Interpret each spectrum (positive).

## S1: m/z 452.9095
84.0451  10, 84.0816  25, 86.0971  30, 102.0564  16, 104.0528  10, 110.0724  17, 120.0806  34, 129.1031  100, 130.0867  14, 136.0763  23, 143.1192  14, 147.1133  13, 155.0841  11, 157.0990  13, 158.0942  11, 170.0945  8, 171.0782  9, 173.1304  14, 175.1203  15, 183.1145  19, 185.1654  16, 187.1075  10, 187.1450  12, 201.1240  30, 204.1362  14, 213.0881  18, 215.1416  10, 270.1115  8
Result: Fragments with one fitting formula: 147.1133 C6H15N2O2+, 143.1192 C7H15N2O+, 102.0564 C4H8NO2+, 86.0971 C5H12N+, 84.0816 C5H10N+, 84.0451 C4H6NO+. Commonly read as 86.0971 (leucine or isoleucine immonium), 84.0816 (lysine or pipecolate immonium), though other structures fit. Eluted at 209 s.

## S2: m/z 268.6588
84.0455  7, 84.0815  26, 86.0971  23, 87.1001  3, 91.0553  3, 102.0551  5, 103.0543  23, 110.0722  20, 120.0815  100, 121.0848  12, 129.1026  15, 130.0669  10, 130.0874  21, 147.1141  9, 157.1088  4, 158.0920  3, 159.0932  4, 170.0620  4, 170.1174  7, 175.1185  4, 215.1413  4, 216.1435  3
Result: No annotation. Eluted at 210 s.

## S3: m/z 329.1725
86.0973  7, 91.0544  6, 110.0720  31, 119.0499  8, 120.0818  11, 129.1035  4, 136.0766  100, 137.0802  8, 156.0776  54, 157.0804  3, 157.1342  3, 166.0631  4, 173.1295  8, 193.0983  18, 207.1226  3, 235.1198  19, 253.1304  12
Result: Fragments with one fitting formula: 91.0544 C7H7+, 86.0973 C5H12N+. Eluted at 211 s.

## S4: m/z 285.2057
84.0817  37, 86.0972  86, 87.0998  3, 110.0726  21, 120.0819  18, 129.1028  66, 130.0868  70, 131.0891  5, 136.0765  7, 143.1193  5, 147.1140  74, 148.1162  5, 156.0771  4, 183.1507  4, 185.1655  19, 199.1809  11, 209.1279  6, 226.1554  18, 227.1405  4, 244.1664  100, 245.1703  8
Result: Fragments with one fitting formula: 86.0972 C5H12N+, 84.0817 C5H10N+. Commonly read as 86.0972 (leucine or isoleucine immonium), 84.0817 (lysine or pipecolate immonium), though other structures fit. Eluted at 212 s.

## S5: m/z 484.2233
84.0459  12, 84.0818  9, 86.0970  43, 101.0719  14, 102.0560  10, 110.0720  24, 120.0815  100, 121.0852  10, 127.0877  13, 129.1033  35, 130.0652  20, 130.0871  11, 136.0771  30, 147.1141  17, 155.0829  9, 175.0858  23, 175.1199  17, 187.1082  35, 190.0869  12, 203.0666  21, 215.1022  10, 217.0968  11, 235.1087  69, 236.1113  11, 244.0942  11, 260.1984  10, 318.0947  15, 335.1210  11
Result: Fragments with one fitting formula: 130.0652 C9H8N+, 127.0877 C6H11N2O+, 102.0560 C4H8NO2+, 101.0719 C4H9N2O+, 86.0970 C5H12N+, 84.0818 C5H10N+, 84.0459 C4H6NO+. Commonly read as 130.0652 (indole methylene), 86.0970 (leucine or isoleucine immonium), though other structures fit. Eluted at 213 s.

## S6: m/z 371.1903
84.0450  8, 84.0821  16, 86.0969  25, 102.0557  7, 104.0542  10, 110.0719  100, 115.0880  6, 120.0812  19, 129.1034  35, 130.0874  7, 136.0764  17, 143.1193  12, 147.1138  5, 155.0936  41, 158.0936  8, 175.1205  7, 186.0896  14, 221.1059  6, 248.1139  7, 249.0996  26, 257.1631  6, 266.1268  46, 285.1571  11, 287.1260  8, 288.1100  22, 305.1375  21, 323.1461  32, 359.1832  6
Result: Fragments with one fitting formula: 147.1138 C6H15N2O2+, 143.1193 C7H15N2O+, 130.0874 C6H12NO2+, 115.0880 C5H11N2O+, 102.0557 C4H8NO2+, 86.0969 C5H12N+, 84.0821 C5H10N+, 84.0450 C4H6NO+. Commonly read as 86.0969 (leucine or isoleucine immonium), 84.0821 (lysine or pipecolate immonium), though other structures fit. Eluted at 213 s.

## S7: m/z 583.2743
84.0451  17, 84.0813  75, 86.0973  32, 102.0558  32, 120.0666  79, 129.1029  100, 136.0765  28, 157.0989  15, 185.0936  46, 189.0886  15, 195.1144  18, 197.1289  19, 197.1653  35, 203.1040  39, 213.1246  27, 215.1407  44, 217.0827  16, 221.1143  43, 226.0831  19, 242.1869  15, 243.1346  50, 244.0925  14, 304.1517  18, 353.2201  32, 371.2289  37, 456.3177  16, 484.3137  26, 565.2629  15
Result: Fragments with one fitting formula: 102.0558 C4H8NO2+, 86.0973 C5H12N+, 84.0813 C5H10N+, 84.0451 C4H6NO+. Commonly read as 86.0973 (leucine or isoleucine immonium), 84.0813 (lysine or pipecolate immonium), 84.0451 (glutamate or glutamine fragment), though other structures fit. Eluted at 215 s.

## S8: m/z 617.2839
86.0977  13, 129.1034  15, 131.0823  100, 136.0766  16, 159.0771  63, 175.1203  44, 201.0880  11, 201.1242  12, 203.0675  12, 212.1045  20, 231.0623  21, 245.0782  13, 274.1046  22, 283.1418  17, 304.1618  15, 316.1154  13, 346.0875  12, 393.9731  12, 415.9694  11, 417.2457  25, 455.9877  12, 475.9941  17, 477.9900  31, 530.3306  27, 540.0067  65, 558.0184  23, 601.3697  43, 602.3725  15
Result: Fragments with one fitting formula: 159.0771 C6H11N2O3+, 131.0823 C5H11N2O2+, 86.0977 C5H12N+. Eluted at 218 s.

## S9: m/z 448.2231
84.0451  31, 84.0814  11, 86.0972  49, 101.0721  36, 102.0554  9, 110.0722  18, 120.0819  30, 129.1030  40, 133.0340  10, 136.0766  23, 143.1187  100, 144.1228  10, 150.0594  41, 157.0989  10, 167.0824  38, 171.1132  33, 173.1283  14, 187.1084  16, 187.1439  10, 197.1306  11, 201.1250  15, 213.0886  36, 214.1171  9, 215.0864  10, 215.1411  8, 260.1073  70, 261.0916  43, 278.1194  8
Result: Fragments with one fitting formula: 102.0554 C4H8NO2+, 101.0721 C4H9N2O+, 86.0972 C5H12N+, 84.0814 C5H10N+, 84.0451 C4H6NO+. Commonly read as 86.0972 (leucine or isoleucine immonium), 84.0451 (glutamate or glutamine fragment), though other structures fit. Ranked ion formulas (unconfirmed): C26H30N3O4+ (88% of fragment height). Eluted at 219 s.

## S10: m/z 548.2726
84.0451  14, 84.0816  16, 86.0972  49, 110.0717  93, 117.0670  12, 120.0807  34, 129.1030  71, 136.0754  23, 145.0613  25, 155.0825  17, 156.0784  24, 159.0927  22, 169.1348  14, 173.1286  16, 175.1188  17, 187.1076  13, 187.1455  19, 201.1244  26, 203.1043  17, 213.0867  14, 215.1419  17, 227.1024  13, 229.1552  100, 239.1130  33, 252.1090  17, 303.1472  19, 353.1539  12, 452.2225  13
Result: Fragments with one fitting formula: 159.0927 C10H11N2+, 145.0613 C5H9N2O3+, 110.0717 C5H8N3+, 86.0972 C5H12N+, 84.0816 C5H10N+, 84.0451 C4H6NO+. Commonly read as 159.0927 (tryptophan immonium), 110.0717 (histidine immonium), 86.0972 (leucine or isoleucine immonium), though other structures fit. Eluted at 220 s.

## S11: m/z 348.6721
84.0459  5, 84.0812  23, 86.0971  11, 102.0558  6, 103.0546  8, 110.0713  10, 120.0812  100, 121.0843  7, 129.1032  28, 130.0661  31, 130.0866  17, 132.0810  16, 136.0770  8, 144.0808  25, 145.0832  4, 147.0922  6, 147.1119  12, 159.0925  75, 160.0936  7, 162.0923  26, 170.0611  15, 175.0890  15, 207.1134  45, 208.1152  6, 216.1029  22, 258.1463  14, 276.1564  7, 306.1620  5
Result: Fragments with one fitting formula: 147.0922 C9H11N2+, 144.0808 C10H10N+, 132.0810 C9H10N+, 130.0661 C9H8N+, 110.0713 C5H8N3+, 103.0546 C8H7+, 102.0558 C4H8NO2+, 86.0971 C5H12N+, 84.0812 C5H10N+. Commonly read as 130.0661 (indole methylene), 84.0812 (lysine or pipecolate immonium), though other structures fit. Eluted at 221 s.

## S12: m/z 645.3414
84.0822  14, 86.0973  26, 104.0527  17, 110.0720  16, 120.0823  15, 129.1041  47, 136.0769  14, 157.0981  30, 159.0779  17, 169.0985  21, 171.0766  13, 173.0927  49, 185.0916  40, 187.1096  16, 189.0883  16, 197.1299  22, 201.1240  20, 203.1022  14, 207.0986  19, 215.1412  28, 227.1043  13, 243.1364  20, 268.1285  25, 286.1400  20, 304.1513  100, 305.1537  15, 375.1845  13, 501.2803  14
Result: Fragments with one fitting formula: 173.0927 C7H13N2O3+, 86.0973 C5H12N+, 84.0822 C5H10N+. Commonly read as 86.0973 (leucine or isoleucine immonium), though other structures fit. Eluted at 221 s.

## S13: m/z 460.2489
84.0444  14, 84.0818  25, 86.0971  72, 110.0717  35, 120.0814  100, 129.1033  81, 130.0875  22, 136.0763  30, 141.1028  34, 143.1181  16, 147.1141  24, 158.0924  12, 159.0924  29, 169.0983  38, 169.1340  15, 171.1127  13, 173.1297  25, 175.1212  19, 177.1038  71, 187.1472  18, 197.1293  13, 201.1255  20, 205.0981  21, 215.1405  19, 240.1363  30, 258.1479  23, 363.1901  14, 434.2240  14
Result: Fragments with one fitting formula: 159.0924 C10H11N2+, 130.0875 C6H12NO2+, 110.0717 C5H8N3+, 86.0971 C5H12N+, 84.0818 C5H10N+, 84.0444 C4H6NO+. Commonly read as 159.0924 (tryptophan immonium), 110.0717 (histidine immonium), 86.0971 (leucine or isoleucine immonium), though other structures fit. Ranked ion formulas (unconfirmed): C21H38N3O6S+ (96% of fragment height). Eluted at 222 s.

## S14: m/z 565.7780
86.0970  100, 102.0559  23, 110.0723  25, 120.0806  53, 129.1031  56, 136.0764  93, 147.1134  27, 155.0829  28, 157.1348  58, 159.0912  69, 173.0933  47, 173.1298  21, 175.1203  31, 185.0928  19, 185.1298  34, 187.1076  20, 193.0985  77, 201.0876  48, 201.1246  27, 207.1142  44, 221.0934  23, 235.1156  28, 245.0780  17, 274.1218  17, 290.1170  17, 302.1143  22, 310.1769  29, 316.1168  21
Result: Fragments with one fitting formula: 157.1348 C8H17N2O+, 147.1134 C6H15N2O2+, 102.0559 C4H8NO2+, 86.0970 C5H12N+. Commonly read as 86.0970 (leucine or isoleucine immonium), though other structures fit. Eluted at 223 s.

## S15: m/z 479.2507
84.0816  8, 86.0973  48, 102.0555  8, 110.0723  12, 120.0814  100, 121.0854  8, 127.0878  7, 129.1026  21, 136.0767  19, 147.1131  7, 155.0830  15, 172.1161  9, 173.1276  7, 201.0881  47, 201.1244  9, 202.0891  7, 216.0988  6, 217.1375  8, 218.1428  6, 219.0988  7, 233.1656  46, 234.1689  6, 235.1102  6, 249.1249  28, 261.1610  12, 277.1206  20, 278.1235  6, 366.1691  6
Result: [M+H]+ of C23H34N4O7; a weak lead is Glu-Leu-Phe-Ala, CC(C)CC(NC(=O)C(N)CCC(=O)O)C(=O)NC(Cc1ccccc1)C(=O)NC(C)C(=O)O or something close to it. Confidence 0.51. Eluted at 224 s.
Annotated peaks: 84.0816: C5H10N+; 86.0973: C5H12N+; 102.0555: C4H8NO2+; 110.0723: C5H8N3+; 127.0878: C6H11N2O+; 147.1131: C6H15N2O2+; 155.0830: C7H11N2O2+; 201.0881: C8H13N2O4+; 201.1244: C9H17N2O3+; 216.0988: C8H14N3O4+; 219.0988: C8H15N2O5+; 233.1656: C14H21N2O+; 235.1102: C12H15N2O3+; 249.1249: C13H17N2O3+; 261.1610: C15H21N2O2+; 277.1206: C14H17N2O4+; 366.1691: C17H24N3O6+

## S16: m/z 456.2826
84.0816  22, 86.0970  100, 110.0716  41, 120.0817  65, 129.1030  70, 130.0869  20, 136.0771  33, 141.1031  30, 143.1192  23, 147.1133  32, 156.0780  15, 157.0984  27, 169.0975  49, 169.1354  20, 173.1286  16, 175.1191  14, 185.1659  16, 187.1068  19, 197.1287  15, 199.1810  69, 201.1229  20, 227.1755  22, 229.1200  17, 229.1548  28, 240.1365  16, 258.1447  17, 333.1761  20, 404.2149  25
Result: Ion C21H38N5O6+, likely [M+H]+ of C21H37N5O6; structure open. This scan alone may not settle the call. Confidence 0.78. Eluted at 224 s.
Annotated peaks: 84.0816: C5H10N+; 86.0970: C5H12N+; 110.0716: C5H8N3+; 130.0869: C6H12NO2+; 141.1031: C7H13N2O+; 143.1192: C7H15N2O+; 147.1133: C6H15N2O2+; 156.0780: C6H10N3O2+; 157.0984: C7H13N2O2+; 169.0975: C8H13N2O2+; 169.1354: C9H17N2O+; 175.1191: C6H15N4O2+; 185.1659: C10H21N2O+; 199.1810: C11H23N2O+; 229.1200: C10H17N2O4+; 240.1365: C11H18N3O3+

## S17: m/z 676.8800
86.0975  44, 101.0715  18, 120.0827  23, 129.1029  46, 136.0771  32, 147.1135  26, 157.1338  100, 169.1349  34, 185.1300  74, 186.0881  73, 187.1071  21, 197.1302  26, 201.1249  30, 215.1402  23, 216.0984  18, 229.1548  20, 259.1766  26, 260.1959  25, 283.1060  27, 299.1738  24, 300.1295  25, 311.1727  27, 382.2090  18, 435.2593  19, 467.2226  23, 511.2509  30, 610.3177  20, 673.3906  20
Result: Fragments with one fitting formula: 169.1349 C9H17N2O+, 147.1135 C6H15N2O2+, 101.0715 C4H9N2O+, 86.0975 C5H12N+. Commonly read as 86.0975 (leucine or isoleucine immonium), though other structures fit. Eluted at 226 s.

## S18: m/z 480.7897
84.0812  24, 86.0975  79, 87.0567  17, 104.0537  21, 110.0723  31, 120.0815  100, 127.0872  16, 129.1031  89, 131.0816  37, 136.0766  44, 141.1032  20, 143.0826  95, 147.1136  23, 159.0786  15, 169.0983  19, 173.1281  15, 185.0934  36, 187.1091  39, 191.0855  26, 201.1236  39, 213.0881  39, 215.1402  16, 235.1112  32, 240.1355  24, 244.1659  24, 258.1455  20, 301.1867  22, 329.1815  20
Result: Fragments with one fitting formula: 147.1136 C6H15N2O2+, 131.0816 C5H11N2O2+, 87.0567 C3H7N2O+, 86.0975 C5H12N+, 84.0812 C5H10N+. Commonly read as 86.0975 (leucine or isoleucine immonium), 84.0812 (lysine or pipecolate immonium), though other structures fit. Eluted at 230 s.

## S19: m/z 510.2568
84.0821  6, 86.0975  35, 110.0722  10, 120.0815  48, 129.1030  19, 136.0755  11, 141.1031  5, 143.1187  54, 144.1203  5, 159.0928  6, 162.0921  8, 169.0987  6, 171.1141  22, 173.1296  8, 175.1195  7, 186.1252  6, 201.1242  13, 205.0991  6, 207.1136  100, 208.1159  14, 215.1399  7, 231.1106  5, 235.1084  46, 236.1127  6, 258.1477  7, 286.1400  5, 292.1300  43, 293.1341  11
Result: [M+H]+ of C23H35N5O8; a weak lead is CC(C)CC(NC(=O)C(CO)NC(=O)CNC(=O)C(Cc1ccccc1)NC(=O)C(N)CO)C(=O)O or something close to it. Likely class: Polypeptides. Confidence 0.51. Eluted at 231 s.
Annotated peaks: 84.0821: C5H10N+; 86.0975: C5H12N+; 110.0722: C5H8N3+; 141.1031: C7H13N2O+; 143.1187: C7H15N2O+; 159.0928: C10H11N2+; 162.0921: C10H12NO+; 169.0987: C8H13N2O2+; 171.1141: C8H15N2O2+; 173.1296: C8H17N2O2+; 175.1195: C6H15N4O2+; 186.1252: C8H16N3O2+; 201.1242: C9H17N2O3+; 205.0991: C11H13N2O2+; 207.1136: C11H15N2O2+; 215.1399: C10H19N2O3+; 231.1106: C8H15N4O4+; 235.1084: C12H15N2O3+; 286.1400: C12H20N3O5+; 292.1300: C14H18N3O4+

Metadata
Organism: Kyphosus
Acquired on: maXis
Method: polar C18, ESI positive, DDA, maXis HD
Extract: 50% MeOH/H2O
Material: gut digesta
Gut section: pyloric caeca
Dataset: Fishgut Samples from Kona June 2019
